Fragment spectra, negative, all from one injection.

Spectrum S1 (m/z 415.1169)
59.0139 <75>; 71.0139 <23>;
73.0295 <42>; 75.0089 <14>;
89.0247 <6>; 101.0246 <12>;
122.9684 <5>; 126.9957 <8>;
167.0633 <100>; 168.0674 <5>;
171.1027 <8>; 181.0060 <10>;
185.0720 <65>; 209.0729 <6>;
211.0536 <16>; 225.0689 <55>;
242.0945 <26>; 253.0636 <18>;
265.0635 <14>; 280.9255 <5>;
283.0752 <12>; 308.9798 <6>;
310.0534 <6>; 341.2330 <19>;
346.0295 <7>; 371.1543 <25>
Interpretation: C19H24ClO8-; most likely C19H25ClO8 as [M-H]-. No structure assigned. CE 27.5.
Peaks: 59.0139 C2H3O2-; 71.0139 C3H3O2-; 73.0295 C3H5O2-; 75.0089 C2H3O3-; 89.0247 C3H5O3-; 101.0246 C4H5O3-; 126.9957 C6H4ClO-; 167.0633 C10H12Cl-; 171.1027 C9H15O3-; 181.0060 C9H6ClO2-; 211.0536 C11H12ClO2-; 225.0689 C12H14ClO2-; 242.0945 C15H14O3-•; 253.0636 C13H14ClO3-; 265.0635 C14H14ClO3-; 283.0752 C14H16ClO4-

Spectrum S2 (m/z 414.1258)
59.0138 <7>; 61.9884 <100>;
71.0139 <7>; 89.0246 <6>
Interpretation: Candidate ion formulas, none certain: C14H24NO13- (100% of fragment height); C15H28NO8S2- (100% of fragment height). If C14H24NO13-: fragments: 89.0246 C3H5O3-, 71.0139 C3H3O2-, 59.0138 C2H3O2-. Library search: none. CE 27.5.

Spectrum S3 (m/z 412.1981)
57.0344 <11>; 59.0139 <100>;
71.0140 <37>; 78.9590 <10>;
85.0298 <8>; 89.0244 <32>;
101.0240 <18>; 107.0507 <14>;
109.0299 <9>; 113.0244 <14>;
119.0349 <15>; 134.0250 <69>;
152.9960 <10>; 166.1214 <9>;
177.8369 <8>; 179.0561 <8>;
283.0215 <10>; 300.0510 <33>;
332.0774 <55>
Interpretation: Ion formula probably C20H30NO8-. CE 27.5.
Peaks: 57.0344 C3H5O-; 59.0139 C2H3O2-; 71.0140 C3H3O2-; 85.0298 C4H5O2-; 89.0244 C3H5O3-; 101.0240 C4H5O3-; 107.0507 C7H7O-; 109.0299 C6H5O2-; 113.0244 C5H5O3-; 119.0349 C4H7O4-; 134.0250 C7H4NO2-; 179.0561 C6H11O6-

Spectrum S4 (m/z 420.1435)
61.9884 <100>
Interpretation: Candidate ion formulas, none certain: C17H27NO9P- (76% of fragment height). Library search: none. CE 27.5.

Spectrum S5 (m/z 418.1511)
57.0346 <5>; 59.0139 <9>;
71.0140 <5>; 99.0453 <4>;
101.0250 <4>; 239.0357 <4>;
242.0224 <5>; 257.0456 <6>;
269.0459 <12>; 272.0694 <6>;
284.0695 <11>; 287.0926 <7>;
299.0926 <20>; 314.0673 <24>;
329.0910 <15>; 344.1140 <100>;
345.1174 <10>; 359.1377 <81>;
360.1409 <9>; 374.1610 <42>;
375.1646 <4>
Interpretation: Precursor loses CO2 to 374.1610. Candidate ion formulas, none certain: C21H24NO8- (89% of fragment height). Top candidate: [M-H]- of C21H25NO8. If C21H24NO8-: peaks explained: 374.1610 C20H24NO6-, 344.1140 C18H18NO6-, 314.0673 C16H12NO6-, 299.0926 C17H15O5-, 287.0926 C16H15O5-, 269.0459 C15H9O5-, 257.0456 C14H9O5-, 71.0140 C3H3O2-, 59.0139 C2H3O2-, 57.0346 C3H5O-. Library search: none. CE 27.5.

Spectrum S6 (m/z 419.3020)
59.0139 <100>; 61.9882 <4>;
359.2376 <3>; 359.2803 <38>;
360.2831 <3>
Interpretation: Precursor loses C2H4O2 to 359.2803. Candidate ion formulas, none certain: C22H43O7- (68% of fragment height). If C22H43O7-: fragments: 359.2803 C20H39O5-, 59.0139 C2H3O2-. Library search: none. CE 27.5.

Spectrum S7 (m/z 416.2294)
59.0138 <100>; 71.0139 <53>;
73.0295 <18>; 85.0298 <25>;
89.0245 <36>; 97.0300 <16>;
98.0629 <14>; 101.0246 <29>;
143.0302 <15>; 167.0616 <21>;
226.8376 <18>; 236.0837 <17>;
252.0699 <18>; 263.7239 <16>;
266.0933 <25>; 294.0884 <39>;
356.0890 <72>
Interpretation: Ion formula probably C20H34NO8-. CE 27.5.
Peaks: 59.0138 C2H3O2-; 71.0139 C3H3O2-; 73.0295 C3H5O2-; 85.0298 C4H5O2-; 89.0245 C3H5O3-; 97.0300 C5H5O2-; 101.0246 C4H5O3-

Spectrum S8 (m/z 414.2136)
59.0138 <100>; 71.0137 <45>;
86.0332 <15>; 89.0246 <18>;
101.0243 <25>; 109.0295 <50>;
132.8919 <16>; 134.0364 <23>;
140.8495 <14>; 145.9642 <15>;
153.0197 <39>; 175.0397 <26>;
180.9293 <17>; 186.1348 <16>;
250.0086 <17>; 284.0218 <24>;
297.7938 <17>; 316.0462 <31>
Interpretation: Ion formula probably C20H32NO8-. CE 27.5.
Peaks: 59.0138 C2H3O2-; 71.0137 C3H3O2-; 89.0246 C3H5O3-; 101.0243 C4H5O3-; 109.0295 C6H5O2-; 153.0197 C7H5O4-; 175.0397 C10H7O3-

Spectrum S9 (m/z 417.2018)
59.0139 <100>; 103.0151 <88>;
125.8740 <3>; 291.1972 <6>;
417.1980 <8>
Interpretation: By mass alone: 59.0139 C2H3O2-. Candidate ion formulas, none certain: C22H29N2O6- (81% of fragment height). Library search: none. CE 27.5.

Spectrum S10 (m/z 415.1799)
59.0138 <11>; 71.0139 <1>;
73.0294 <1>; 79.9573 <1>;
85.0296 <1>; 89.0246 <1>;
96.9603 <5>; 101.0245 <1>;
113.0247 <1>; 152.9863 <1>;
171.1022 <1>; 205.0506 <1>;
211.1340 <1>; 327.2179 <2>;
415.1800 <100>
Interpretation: Ion formula probably C20H31O7S-. CE 27.5.
Peaks: 59.0138 C2H3O2-; 71.0139 C3H3O2-; 73.0294 C3H5O2-; 85.0296 C4H5O2-; 89.0246 C3H5O3-; 96.9603 HO4S-; 101.0245 C4H5O3-; 113.0247 C5H5O3-; 152.9863 C3H5O5S-; 171.1022 C9H15O3-; 205.0506 C11H9O4-; 211.1340 C12H19O3-; 327.2179 C18H31O5- (C2O2S lost); 415.1800 C20H31O7S- (precursor)

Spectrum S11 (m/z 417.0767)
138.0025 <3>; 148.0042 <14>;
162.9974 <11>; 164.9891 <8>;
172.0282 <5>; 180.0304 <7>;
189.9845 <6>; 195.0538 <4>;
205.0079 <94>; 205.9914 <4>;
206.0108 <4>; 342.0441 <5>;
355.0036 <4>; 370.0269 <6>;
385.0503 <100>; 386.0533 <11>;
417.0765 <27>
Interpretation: Precursor loses CH4O to 385.0503. Candidate ion formulas, none certain: C19H17N2O7S- (91% of fragment height). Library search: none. CE 27.5.

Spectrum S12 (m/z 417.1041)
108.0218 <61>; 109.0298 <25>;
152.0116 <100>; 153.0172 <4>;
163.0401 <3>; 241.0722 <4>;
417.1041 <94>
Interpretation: [M-H]- of C17H22O12; a weak lead is O=C(O)c1cc(OC2OCC(O)C(O)C2OC2OCC(O)(CO)C2O)ccc1O or something close to it. Likely class: Organooxygen compounds. CE 27.5.
Structure candidates for C17H22O12 [M-H]-, most likely first: O=C(O)c1cc(OC2OCC(O)C(O)C2OC2OCC(O)(CO)C2O)ccc1O, p=30%; not listed, p=70%
Peaks: 108.0218 C6H4O2-•; 109.0298 C6H5O2-; 152.0116 C7H4O4-•; 241.0722 C11H13O6-; 417.1041 C17H21O12- (precursor)

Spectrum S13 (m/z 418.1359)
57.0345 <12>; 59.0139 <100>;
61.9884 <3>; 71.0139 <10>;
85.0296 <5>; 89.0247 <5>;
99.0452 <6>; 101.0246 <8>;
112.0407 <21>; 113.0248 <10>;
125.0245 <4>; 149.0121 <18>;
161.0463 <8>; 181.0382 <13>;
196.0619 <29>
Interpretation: Candidate ion formulas, none certain: C17H24NO11- (100% of fragment height); C18H28NO6S2- (100% of fragment height). Top candidate: [M-H]- of C17H25NO11. If C17H24NO11-: assigned ions: 196.0619 C9H10NO4-, 161.0463 C6H9O5-, 113.0248 C5H5O3-, 112.0407 C5H6NO2-, 101.0246 C4H5O3-, 99.0452 C5H7O2-, 89.0247 C3H5O3-, 85.0296 C4H5O2-, 71.0139 C3H3O2-, 59.0139 C2H3O2-, 57.0345 C3H5O-. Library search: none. CE 27.5.

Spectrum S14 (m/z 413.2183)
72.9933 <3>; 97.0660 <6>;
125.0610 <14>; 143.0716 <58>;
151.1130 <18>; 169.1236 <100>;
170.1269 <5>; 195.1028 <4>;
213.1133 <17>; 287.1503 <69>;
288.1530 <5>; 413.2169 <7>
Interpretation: Ion formula probably C21H33O8-. CE 27.5.
Peaks: 97.0660 C6H9O-; 125.0610 C7H9O2-; 143.0716 C7H11O3-; 151.1130 C10H15O-; 169.1236 C10H17O2-; 195.1028 C11H15O3-; 213.1133 C11H17O4-; 287.1503 C14H23O6-; 413.2169 C21H33O8- (precursor)

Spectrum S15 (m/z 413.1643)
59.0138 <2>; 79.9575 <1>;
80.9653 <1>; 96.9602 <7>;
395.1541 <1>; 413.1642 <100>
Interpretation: Candidate ion formulas, none certain: C20H29O7S- (100% of fragment height). Top candidate: [M-H]- of C20H30O7S. If C20H29O7S-: fragments: 395.1541 C20H27O6S-, 96.9602 HO4S-, 80.9653 HO3S-, 59.0138 C2H3O2-. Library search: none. CE 27.5.

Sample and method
Species named by the depositors: Aconitum carmichaelii
Instrument: Q Exactive
Dataset: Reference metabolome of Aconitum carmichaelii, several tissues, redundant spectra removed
